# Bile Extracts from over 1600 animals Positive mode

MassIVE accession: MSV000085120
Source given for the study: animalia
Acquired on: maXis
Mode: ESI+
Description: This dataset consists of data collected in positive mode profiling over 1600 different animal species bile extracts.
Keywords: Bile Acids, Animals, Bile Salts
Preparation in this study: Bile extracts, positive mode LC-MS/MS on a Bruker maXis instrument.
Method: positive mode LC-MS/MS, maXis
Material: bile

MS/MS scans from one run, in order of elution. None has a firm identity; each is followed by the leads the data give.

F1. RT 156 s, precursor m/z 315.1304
strong (>30%): 255.1120 [C15H15N2O2+ loss of C2H4O2]
medium (5-30%): 149.0403 227.1203 227.1514 228.1272 251.0648 251.1203 252.1235 254.0755 256.1124 263.1977 268.1205 269.1309 297.1297 315.1287
weak (<5%): 121.1061 252.7276
Interpretation: Ion C17H19N2O4+, likely [M+H]+ of C17H18N2O4; structure open. A better scan would help confirm this. Estimated probability 0.75.

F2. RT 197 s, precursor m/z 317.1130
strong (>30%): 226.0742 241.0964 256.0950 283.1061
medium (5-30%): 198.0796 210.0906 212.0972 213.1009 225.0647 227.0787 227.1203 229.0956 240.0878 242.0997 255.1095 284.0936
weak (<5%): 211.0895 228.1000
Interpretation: Candidate ion formulas, none certain: C16H17N2O5+ 0.42. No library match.

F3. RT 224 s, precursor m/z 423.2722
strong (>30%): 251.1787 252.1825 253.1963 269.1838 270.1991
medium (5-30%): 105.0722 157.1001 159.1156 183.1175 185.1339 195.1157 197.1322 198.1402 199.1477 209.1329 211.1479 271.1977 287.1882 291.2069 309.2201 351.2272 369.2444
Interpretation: Tentative composition C24H39O6+. Much of the strong signal is not assigned to this ion.

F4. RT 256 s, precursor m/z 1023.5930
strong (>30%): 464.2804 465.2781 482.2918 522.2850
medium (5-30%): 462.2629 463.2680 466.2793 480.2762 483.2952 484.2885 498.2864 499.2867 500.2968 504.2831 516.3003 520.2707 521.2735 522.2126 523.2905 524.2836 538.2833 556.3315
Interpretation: Tentative composition C52H90N2NaO12S2+. What was isolated is the M+2 isotope of that ion. Estimated probability 0.57.

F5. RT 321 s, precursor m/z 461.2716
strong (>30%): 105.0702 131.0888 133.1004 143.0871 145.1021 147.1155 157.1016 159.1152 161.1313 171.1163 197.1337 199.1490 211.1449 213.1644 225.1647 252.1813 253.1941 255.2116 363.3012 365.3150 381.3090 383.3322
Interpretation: Neutral losses: HPO3 to 381.3090. Low-mass fragments fit 157.1016 C12H13+, 105.0702 C8H9+. Formula: undetermined. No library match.

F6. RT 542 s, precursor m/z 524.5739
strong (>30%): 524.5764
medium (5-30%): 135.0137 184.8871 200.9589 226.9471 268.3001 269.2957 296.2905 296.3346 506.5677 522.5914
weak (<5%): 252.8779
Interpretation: Tentative composition C35H74NO+.

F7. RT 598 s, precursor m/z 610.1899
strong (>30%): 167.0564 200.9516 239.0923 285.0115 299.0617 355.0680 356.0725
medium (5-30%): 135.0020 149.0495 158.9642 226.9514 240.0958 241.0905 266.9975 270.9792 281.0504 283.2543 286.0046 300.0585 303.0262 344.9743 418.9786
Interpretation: Reads as siloxane background ion. A better scan would help confirm this. Estimated probability 0.90.

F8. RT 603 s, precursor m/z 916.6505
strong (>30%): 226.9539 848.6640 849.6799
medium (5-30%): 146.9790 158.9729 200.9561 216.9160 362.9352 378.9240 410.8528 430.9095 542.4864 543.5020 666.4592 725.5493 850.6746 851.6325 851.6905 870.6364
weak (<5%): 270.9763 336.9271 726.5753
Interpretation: Tentative composition C52H90N3O10+. Another ion of the same compound would help confirm this.
